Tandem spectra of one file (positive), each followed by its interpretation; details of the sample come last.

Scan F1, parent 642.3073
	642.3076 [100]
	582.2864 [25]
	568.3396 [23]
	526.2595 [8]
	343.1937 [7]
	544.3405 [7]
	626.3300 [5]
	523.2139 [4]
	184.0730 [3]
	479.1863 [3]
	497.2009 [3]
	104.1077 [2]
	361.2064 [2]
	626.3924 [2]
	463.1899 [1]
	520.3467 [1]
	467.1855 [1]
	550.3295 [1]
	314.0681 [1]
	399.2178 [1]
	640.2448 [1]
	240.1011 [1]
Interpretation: Precursor loses C2H4O2 to 582.2864. Low-mass fragments fit 104.1077 C5H14NO+. No confident formula. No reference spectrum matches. Eluted at 74 s.

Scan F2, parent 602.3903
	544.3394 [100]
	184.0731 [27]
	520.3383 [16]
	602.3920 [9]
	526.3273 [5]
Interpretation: No confident formula. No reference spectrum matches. Eluted at 73 s.

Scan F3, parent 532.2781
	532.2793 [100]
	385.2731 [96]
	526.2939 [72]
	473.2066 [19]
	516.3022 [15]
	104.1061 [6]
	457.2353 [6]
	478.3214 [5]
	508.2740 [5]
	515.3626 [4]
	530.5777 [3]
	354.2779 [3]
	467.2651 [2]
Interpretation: Precursor loses C3H9N to 473.2066. Low-mass fragments fit 104.1061 C5H14NO+. No confident formula. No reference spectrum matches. Eluted at 71 s.

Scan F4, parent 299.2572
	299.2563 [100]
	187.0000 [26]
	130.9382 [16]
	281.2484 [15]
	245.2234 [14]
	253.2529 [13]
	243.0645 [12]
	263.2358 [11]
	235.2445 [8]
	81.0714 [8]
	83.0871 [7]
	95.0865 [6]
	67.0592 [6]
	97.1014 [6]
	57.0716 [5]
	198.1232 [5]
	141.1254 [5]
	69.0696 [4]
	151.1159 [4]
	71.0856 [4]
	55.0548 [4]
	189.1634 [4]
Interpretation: Composition C18H35O3+; not identified further. Eluted at 63 s.

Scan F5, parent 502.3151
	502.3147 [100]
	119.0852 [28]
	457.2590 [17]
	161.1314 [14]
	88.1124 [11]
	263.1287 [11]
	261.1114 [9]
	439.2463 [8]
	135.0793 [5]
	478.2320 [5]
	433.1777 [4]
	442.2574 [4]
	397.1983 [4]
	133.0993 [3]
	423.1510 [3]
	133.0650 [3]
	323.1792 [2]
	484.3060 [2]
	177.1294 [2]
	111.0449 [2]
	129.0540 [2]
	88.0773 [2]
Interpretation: Precursor loses C2H7N to 457.2590. Low-mass fragments fit 119.0852 C9H11+, 88.1124 C5H14N+. No confident formula. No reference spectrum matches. Eluted at 61 s.

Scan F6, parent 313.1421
	272.2585 [100]
	149.0230 [98] [C8H5O3+]
	91.0550 [59] [C7H7+]
	313.1408 [23] [precursor]
	205.0849 [21] [C12H13O3+]
	254.2490 [16]
	215.1479 [7]
	145.0974 [5]
	226.1626 [5]
	278.2159 [4]
	272.1707 [4]
	159.0812 [3]
	296.2285 [3]
	57.0699 [2]
	181.0829 [2]
Interpretation: Composition C19H21O4+; not identified further. Estimated probability 0.95. Eluted at 65 s.

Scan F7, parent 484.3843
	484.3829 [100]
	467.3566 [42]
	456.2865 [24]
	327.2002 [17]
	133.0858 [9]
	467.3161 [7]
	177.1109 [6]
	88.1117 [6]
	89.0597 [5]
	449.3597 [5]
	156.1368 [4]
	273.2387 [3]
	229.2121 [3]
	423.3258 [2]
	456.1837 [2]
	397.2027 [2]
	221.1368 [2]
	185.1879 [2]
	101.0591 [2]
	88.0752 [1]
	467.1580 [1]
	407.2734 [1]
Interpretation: Precursor loses NH3 to 467.3566. Low-mass fragments fit 133.0858 C6H13O3+, 89.0597 C4H9O2+, 88.1117 C5H14N+. No confident formula. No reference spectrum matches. Eluted at 69 s.

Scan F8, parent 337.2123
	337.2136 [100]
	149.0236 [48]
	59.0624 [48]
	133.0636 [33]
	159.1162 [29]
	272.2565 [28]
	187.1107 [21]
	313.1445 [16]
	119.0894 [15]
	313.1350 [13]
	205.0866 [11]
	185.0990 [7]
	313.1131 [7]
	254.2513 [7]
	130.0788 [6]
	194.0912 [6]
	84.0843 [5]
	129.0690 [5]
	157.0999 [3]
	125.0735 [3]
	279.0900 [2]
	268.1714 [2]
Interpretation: Low-mass fragments fit 159.1162 C12H15+, 129.0690 C10H9+. No confident formula. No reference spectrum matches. Eluted at 66 s.

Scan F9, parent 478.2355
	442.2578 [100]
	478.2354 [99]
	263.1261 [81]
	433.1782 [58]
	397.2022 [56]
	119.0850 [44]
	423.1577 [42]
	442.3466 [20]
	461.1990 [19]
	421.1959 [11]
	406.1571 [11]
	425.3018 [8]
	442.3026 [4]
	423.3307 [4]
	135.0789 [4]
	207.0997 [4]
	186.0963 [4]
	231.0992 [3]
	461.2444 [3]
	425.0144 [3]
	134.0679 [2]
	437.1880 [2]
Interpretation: Precursor loses HCl to 442.2578, C2H7N to 433.1782. Low-mass fragments fit 119.0850 C9H11+. No confident formula. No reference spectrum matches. Eluted at 61 s.

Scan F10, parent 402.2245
	133.0645 [100] [C9H9O+]
	251.1268 [47] [C14H19O4+]
	372.3112 [43]
	385.2006 [14] [C23H29O5+]
	235.1332 [6] [C14H19O3+]
	313.2338 [2]
	402.2263 [2] [precursor]
Interpretation: Tentative composition C23H32NO5+. Estimated probability 0.67. Eluted at 60 s.

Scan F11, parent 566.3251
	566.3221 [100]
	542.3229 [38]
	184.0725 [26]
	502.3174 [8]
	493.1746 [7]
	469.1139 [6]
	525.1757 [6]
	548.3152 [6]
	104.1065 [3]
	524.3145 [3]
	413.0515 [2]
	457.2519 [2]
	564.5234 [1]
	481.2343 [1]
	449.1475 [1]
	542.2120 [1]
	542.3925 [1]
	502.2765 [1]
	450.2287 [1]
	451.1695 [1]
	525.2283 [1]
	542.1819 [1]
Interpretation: Precursor loses H2O to 548.3152. Candidate ion formulas, none certain: C30H49NO7P+ 0.58. The first would be C30H48NO7P as [M+H]+. If C30H49NO7P+: peaks explained: 548.3152 C30H47NO6P+, 524.3145 C28H47NO6P+, 457.2519 C27H38O4P+, 184.0725 C5H15NO4P+, 104.1065 C5H14NO+. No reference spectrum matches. Eluted at 62 s.

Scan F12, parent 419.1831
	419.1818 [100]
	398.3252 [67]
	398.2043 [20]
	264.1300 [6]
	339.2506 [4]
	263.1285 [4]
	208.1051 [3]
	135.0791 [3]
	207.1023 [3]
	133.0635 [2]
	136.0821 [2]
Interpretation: Tentative composition C24H28NaO5+. Eluted at 68 s.

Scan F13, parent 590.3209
	590.3208 [100] [precursor]
	531.2471 [38] [C27H41NaO7P+]
	582.2933 [13]
	523.2198 [4]
	104.1074 [3] [C5H14NO+]
	407.2556 [2]
	566.3230 [2]
	146.9807 [2] [C2H5NaO4P+]
	507.2443 [1]
	385.2725 [1]
Interpretation: Tentatively the lipid LPC 22:6 (C30H50NO7P, [M+Na]+). Estimated probability 0.58. Eluted at 72 s.

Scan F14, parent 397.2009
	397.2000 [100] [precursor]
	135.0800 [44] [C9H11O+]
	207.1012 [33] [C12H15O3+]
	263.1268 [31] [C15H19O4+]
	119.0852 [23] [C9H11+]
	133.0648 [19] [C9H9O+]
	107.0859 [10] [C8H11+]
	199.1104 [7]
	149.0953 [6] [C10H13O+]
	101.0236 [5] [C4H5O3+]
	157.1005 [5] [C12H13+]
	145.1004 [5] [C11H13+]
	129.0546 [5] [C6H9O3+]
	171.1167 [5] [C13H15+]
	133.1010 [4] [C10H13+]
	161.0956 [4] [C11H13O+]
	217.1215 [4] [C14H17O2+]
	95.0487 [3] [C6H7O+]
	173.0951 [2] [C12H13O+]
	111.0447 [2] [C6H7O2+]
	83.0494 [2]
	156.0933 [1]
Interpretation: Tentative composition C24H29O5+. Estimated probability 0.58. Eluted at 71 s.
Structure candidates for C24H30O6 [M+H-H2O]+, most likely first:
Dimethyldibenzylidene sorbitol, Cc1ccc(C2OC3COC(c4ccc(C)c(C)c4)OC3C(C(O)CO)O2)cc1C (0.10)
Cc1cc(C)cc(C2OC3COC(c4cc(C)cc(C)c4)OC3C(C(O)CO)O2)c1 (0.03)
other (0.87)

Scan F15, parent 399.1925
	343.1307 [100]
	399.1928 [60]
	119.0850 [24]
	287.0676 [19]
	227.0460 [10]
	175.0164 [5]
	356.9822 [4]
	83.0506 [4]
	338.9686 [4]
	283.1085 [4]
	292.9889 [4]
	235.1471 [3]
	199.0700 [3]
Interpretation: Precursor loses C4H8 to 343.1307. Low-mass fragments fit 119.0850 C9H11+. Candidate ion formulas, none certain: C25H28NaO3+ 0.10. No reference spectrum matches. Eluted at 58 s.

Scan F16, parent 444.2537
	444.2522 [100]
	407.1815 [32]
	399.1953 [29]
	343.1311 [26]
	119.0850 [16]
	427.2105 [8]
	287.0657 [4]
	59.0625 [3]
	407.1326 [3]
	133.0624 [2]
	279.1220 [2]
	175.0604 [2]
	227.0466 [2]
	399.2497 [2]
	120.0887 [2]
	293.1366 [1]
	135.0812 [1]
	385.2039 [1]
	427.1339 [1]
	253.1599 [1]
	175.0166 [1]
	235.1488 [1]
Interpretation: Precursor loses C2H7N to 399.1953. Low-mass fragments fit 119.0850 C9H11+. No confident formula. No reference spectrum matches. Eluted at 56 s.

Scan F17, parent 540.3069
	184.0732 [100]
	520.3386 [45]
	540.3036 [36] [precursor]
	481.2315 [15] [C23H39NaO7P+]
	125.0004 [6]
	502.3278 [5]
Interpretation: Tentative composition C26H48NNaO7P+. Likely class: Glycerophospholipids. Estimated probability 0.81. Eluted at 70 s.

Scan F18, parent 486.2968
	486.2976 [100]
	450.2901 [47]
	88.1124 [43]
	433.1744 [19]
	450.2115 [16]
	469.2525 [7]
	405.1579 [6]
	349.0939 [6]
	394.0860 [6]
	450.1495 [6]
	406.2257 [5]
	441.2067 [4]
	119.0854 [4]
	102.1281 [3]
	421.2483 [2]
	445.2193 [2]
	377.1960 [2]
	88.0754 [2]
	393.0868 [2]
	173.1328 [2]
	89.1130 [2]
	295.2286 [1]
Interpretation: Low-mass fragments fit 119.0854 C9H11+, 102.1281 C6H16N+, 88.1124 C5H14N+. No confident formula. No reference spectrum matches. Eluted at 57 s.

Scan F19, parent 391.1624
	313.1209 [100] [C20H18NaO2+]
	149.0224 [68] [C8H5O3+]
	386.2076 [47]
	215.1431 [39] [C15H19O+]
	369.1788 [20]
	219.1391 [17]
	159.0808 [16] [C11H11O+]
	173.1312 [16]
	257.0555 [14] [C13H9N2O4+]
	369.1992 [12]
	167.0330 [12] [C8H7O4+]
	279.1600 [8]
	329.1007 [8]
	173.0966 [8] [C12H13O+]
	386.2777 [8]
	337.2166 [7]
	331.0464 [6]
	145.1012 [6] [C11H13+]
	281.1742 [6]
	131.0543 [5]
	313.1444 [5] [C19H21O4+]
	201.1252 [4] [C12H18NaO+]
Interpretation: Tentative composition C21H24N2NaO4+. Another ion of the same compound would help confirm this. Estimated probability 0.57. Eluted at 66 s.

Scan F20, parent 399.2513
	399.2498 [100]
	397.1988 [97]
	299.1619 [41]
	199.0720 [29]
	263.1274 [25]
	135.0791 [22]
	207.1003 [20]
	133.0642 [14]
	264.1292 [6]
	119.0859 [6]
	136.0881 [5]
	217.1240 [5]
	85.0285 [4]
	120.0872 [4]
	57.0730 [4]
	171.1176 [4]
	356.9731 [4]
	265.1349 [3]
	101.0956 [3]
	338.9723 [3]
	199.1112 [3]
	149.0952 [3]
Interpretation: Tentative composition C18H40O7P+. This scan alone may not settle the call. Eluted at 71 s.

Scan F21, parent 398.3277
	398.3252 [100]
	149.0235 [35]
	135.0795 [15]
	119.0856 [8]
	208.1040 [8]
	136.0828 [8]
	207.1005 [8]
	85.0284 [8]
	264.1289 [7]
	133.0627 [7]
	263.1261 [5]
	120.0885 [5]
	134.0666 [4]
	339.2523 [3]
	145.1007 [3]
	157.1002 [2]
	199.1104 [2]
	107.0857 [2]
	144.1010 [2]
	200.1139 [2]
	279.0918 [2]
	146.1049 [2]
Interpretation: Tentative composition C23H44NO4+. This scan alone may not settle the call. Eluted at 68 s.

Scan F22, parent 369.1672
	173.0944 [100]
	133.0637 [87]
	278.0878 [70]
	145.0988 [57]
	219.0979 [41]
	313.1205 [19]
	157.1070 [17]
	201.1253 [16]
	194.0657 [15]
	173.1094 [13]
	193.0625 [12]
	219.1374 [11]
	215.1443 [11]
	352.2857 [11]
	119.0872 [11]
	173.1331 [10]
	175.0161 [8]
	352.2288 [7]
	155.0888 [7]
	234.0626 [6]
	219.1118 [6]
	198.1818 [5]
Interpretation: Tentative composition C20H26NaO5+. This scan alone may not settle the call. Eluted at 60 s.

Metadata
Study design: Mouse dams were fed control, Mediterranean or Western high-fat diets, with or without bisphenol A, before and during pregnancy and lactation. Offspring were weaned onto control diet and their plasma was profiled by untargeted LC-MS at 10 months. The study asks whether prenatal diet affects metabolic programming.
Run type: pooled QC
Data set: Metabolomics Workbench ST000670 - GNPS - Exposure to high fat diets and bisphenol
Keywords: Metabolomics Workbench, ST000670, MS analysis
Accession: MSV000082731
